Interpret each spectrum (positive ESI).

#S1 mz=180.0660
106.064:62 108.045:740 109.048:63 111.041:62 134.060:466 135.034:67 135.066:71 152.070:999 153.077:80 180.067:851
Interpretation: The ion is C9H10NO3+. This scan alone may not settle the call. Confidence 0.98. tR 2.7 min.
Peaks: m/z 106.064 C7H8N+ (C2H2O3 lost); m/z 108.045 C6H6NO+ (C3H4O2 lost); m/z 134.060 C8H8NO+ (CH2O2 lost); m/z 152.070 C8H10NO2+ (CO lost); m/z 180.067 C9H10NO3+ precursor

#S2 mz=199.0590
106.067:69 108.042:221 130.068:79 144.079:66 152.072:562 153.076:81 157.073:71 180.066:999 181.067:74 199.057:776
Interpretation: Unknown. tR 2.9 min.

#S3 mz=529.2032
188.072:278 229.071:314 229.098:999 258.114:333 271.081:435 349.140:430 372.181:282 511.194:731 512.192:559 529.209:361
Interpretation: C23H33N2O12+; most likely C23H32N2O12 as [M+H]+. No structure assigned. This scan alone may not settle the call. Confidence 0.92. tR 2.7 min.
Peaks: m/z 229.071 C10H13O6+; m/z 229.098 C13H13N2O2+; m/z 258.114 C15H16NO3+; m/z 271.081 C12H15O7+; m/z 349.140 C17H21N2O6+ (C6H12O6 lost); m/z 372.181 C21H26NO5+ (C2H7NO7 lost); m/z 511.194 C23H31N2O11+ (H2O lost); m/z 529.209 C23H33N2O12+ precursor
Ranked candidates for C23H32N2O12 [M+H]+: NC(Cc1c[nH]c2ccccc12)C(=O)OC1C(OC2(CO)OC(CO)C(O)C2O)OC(CO)C(O)C1O, p=11%; other, p=89%

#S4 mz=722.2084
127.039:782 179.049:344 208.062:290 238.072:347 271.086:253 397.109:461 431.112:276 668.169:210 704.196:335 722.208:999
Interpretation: Precursor loses H2O to 704.196. By mass alone: 127.039 C6H7O3+. tR 3.0 min.

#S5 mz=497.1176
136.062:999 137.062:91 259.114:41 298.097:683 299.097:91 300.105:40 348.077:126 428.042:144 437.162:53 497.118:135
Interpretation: Ion formula probably C18H22N6O9P+. This scan alone may not settle the call. Confidence 0.64. tR 2.8 min.
Peaks: m/z 136.062 C5H6N5+; m/z 497.118 C18H22N6O9P+ precursor
Ranked candidates for C18H21N6O9P [M+H]+: 2-Amino-3-hydroxy-4-methylbenzoyl-AMP, Cc1ccc(C(=O)OP(=O)(O)OCC2OC(n3cnc4c(N)ncnc43)C(O)C2O)c(N)c1O, p=26%; Cc1ncc(COP(=O)(O)OC2C(CO)OC(n3cnc4c(N)ncnc43)C2O)c(C=O)c1O, p=4%; other, p=70%

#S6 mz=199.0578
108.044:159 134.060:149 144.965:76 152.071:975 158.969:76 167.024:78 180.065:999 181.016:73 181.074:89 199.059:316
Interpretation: Not annotated. tR 2.8 min.

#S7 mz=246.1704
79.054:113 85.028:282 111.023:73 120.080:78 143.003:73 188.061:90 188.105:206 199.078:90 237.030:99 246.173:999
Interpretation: Tentative formulas, best first: C12H24NO4+ 0.09. By mass alone: 85.028 C4H5O2+. tR 3.0 min.

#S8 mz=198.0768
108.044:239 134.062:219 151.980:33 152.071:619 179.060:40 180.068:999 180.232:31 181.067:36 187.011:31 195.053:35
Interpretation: The ion is C9H12NO4+. This scan alone may not settle the call. tR 2.9 min.

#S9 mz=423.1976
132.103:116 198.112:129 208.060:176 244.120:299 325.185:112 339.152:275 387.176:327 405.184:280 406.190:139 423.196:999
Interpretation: Precursor loses 2 H2O to 387.176. By mass alone: 132.103 C6H14NO2+. tR 2.9 min.

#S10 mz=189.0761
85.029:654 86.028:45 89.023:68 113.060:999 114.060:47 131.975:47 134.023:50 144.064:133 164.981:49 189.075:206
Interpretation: Tentative formulas, best first: C8H13O5+ 0.44. By mass alone: 113.060 C6H9O2+, 89.023 C3H5O3+, 85.029 C4H5O2+. tR 2.7 min.

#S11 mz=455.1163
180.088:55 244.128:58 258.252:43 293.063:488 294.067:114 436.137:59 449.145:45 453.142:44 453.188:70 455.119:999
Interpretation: Ion formula probably C18H24NaO12+. Confidence 0.55. tR 2.6 min.
Peaks: m/z 293.063 C12H14NaO7+ (C6H10O5 lost); m/z 455.119 C18H24NaO12+ precursor
Ranked candidates for C18H24O12 [M+Na]+: Griselinoside, COC(=O)C1=COC(OC2OC(CO)C(O)C(O)C2O)C2C(C(=O)OC)CC(=O)C12, p=21%; Asperulosidic acid, CC(=O)OCC1=CC(O)C2C(C(=O)O)=COC(OC3OC(CO)C(O)C(O)C3O)C12, p=5%; other, p=74%

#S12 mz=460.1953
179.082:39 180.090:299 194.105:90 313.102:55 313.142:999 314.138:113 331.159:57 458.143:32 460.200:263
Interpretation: Tentatively 5-methyltetrahydrofolic acid, CN1c2c(nc(N)[nH]c2=O)NCC1CNc1ccc(C(=O)NC(CCC(=O)O)C(=O)O)cc1 (C20H25N7O6, [M+H]+). Confidence 0.66. tR 2.7 min.
Peaks: m/z 180.090 C9H12N2O2+•; m/z 313.142 C15H17N6O2+ (C5H9NO4 lost); m/z 460.200 C20H26N7O6+ precursor
Ranked candidates for C20H25N7O6 [M+H]+: 5-methyltetrahydrofolic acid, CN1c2c(nc(N)[nH]c2=O)NCC1CNc1ccc(C(=O)NC(CCC(=O)O)C(=O)O)cc1, p=66%; other, p=34%

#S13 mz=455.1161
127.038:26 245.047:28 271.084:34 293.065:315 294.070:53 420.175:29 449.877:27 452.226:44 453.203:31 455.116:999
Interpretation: Ion formula probably C18H24NaO12+. Confidence 0.53. tR 2.6 min.
Ranked candidates for C18H24O12 [M+Na]+: Griselinoside, COC(=O)C1=COC(OC2OC(CO)C(O)C(O)C2O)C2C(C(=O)OC)CC(=O)C12, p=22%; Asperulosidic acid, CC(=O)OCC1=CC(O)C2C(C(=O)O)=COC(OC3OC(CO)C(O)C(O)C3O)C12, p=6%; other, p=72%

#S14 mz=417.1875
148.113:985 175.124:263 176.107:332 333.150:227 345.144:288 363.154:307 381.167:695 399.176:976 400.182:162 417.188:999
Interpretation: Precursor loses H2O to 399.176, 2 H2O to 381.167, 3 H2O to 363.154. By mass alone: 148.113 C10H14N+. tR 2.6 min.

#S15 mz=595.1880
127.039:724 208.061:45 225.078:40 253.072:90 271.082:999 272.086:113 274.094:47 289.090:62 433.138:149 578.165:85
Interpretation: Ion formula probably C24H35O17+. This scan alone may not settle the call. Confidence 0.78. tR 2.6 min.
Peaks: m/z 127.039 C6H7O3+; m/z 253.072 C12H13O6+; m/z 271.082 C12H15O7+

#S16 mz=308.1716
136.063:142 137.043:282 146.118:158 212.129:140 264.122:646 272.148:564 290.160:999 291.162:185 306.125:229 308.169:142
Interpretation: Ion formula probably C13H26NO7+. This scan alone may not settle the call. tR 2.7 min.

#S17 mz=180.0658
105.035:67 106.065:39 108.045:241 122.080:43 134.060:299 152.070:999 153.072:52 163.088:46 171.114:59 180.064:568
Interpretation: C9H10NO3+; most likely C9H9NO3 as [M+H]+. No structure assigned. This scan alone may not settle the call. Confidence 0.84. tR 2.8 min.
Peaks: m/z 108.045 C6H6NO+ (C3H4O2 lost); m/z 134.060 C8H8NO+ (CH2O2 lost); m/z 152.070 C8H10NO2+ (CO lost); m/z 180.064 C9H10NO3+ precursor

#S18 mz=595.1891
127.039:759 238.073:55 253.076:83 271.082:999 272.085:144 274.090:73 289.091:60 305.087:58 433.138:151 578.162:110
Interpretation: Precursor loses NH3 to 578.162, C6H10O5 to 433.138, C12H20O10 to 271.082. By mass alone: 127.039 C6H7O3+. tR 2.7 min.

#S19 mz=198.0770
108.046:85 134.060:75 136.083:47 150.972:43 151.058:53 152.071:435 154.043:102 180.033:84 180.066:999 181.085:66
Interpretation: Ion formula probably C9H12NO4+. Another ion of the same compound would help confirm this. Confidence 0.79. tR 2.8 min.
Peaks: m/z 134.060 C8H8NO+ (CH2O2 + H2O lost); m/z 152.071 C8H10NO2+ (CH2O2 lost); m/z 180.066 C9H10NO3+ (H2O lost)

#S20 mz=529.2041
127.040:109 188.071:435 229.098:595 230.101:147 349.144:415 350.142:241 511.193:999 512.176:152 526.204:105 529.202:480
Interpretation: C23H33N2O12+; most likely C23H32N2O12 as [M+H]+. No structure assigned. This scan alone may not settle the call. Confidence 0.92. tR 2.7 min.
Peaks: m/z 127.040 C6H7O3+; m/z 188.071 C11H10NO2+; m/z 229.098 C13H13N2O2+; m/z 349.144 C22H21O4+ (CH12N2O8 lost); m/z 511.193 C23H31N2O11+ (H2O lost); m/z 512.176 C23H30NO12+ (NH3 lost); m/z 529.202 C23H33N2O12+ precursor
Ranked candidates for C23H32N2O12 [M+H]+: NC(Cc1c[nH]c2ccccc12)C(=O)OC1C(OC2(CO)OC(CO)C(O)C2O)OC(CO)C(O)C1O, p=11%; other, p=89%

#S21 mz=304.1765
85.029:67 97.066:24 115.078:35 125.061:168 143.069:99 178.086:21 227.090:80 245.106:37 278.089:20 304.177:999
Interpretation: The ion is C14H26NO6+. This scan alone may not settle the call. tR 2.8 min.

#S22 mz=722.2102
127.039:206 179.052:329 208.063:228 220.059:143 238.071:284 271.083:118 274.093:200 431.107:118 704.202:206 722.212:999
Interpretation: Precursor loses H2O to 704.202. By mass alone: 127.039 C6H7O3+. tR 2.7 min.

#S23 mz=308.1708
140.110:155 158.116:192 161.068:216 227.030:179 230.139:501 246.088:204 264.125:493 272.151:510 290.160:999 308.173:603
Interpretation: Precursor loses H2O to 290.160. tR 2.6 min.

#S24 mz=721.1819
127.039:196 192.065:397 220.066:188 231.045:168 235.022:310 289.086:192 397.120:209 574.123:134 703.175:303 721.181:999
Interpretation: Tentative formulas, best first: C29H36F2N2O15P+ 0.34; C30H36ClF2N2O14+ 0.34. By mass alone: 127.039 C6H7O3+. tR 2.9 min.

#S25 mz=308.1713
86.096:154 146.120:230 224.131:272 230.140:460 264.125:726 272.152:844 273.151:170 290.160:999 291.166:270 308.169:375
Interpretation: Ion formula probably C13H26NO7+. This scan alone may not settle the call. tR 2.7 min.

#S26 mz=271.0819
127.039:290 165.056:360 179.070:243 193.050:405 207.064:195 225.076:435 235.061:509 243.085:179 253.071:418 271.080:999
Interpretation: Tentative formulas, best first: C12H15O7+ 0.96. The first would be C12H14O7 as [M+H]+. If C12H15O7+: fragments: 253.071 C12H13O6+, 235.061 C12H11O5+, 225.076 C11H13O5+, 193.050 C10H9O4+, 179.070 C10H11O3+, 165.056 C9H9O3+, 127.039 C6H7O3+. Precursor loses H2O to 253.071, 2 H2O to 235.061, CH2O2 to 225.076, CH2O2 + H2O to 207.064. tR 2.7 min.

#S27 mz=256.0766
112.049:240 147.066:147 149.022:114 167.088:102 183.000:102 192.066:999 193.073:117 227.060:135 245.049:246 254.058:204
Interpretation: No annotation. tR 2.6 min.

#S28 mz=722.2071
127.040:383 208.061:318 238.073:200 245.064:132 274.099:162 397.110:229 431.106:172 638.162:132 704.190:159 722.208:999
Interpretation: By mass alone: 127.040 C6H7O3+. tR 3.0 min.

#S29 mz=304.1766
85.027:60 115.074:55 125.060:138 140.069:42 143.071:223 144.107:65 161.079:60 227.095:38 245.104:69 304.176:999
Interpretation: C14H26NO6+; most likely C14H25NO6 as [M+H]+. No structure assigned. tR 2.8 min.

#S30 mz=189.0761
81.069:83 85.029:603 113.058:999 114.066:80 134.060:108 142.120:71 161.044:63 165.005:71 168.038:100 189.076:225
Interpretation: By mass alone: 114.066 C4H8N3O+, 85.029 C4H5O2+, 81.069 C6H9+. tR 2.7 min.

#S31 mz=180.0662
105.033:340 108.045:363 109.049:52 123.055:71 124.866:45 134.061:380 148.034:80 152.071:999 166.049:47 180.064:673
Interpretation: Tentative formulas, best first: C9H10NO3+ 0.96. The first would be C9H9NO3 as [M+H]+. If C9H10NO3+: main product ions: 152.071 C8H10NO2+, 134.061 C8H8NO+, 108.045 C6H6NO+, 105.033 C7H5O+. Precursor loses CO to 152.071, CH2O2 to 134.061, C2H5NO2 to 105.033. tR 2.8 min.

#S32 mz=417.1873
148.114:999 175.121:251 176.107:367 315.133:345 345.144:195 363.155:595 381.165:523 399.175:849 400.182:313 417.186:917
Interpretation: Precursor loses H2O to 399.175, 2 H2O to 381.165, 3 H2O to 363.155. tR 2.6 min.

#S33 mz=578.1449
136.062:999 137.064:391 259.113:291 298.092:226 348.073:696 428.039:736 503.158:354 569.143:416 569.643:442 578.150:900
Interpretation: Tentative formulas, best first: C26H21FN7O8+ 0.50; C23H22F2N7O9+ 0.50. By mass alone: 136.062 C5H6N5+. Often a marker: 136.062 (protonated adenine); isomers are possible. tR 2.8 min.

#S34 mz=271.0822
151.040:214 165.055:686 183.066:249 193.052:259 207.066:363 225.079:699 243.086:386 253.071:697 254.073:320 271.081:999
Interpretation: The ion is C12H15O7+. This scan alone may not settle the call. tR 2.7 min.

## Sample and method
Source: Mus musculus
Mass spectrometer: maXis
Treatment: saline, Streptococcus
Material: liver
Project: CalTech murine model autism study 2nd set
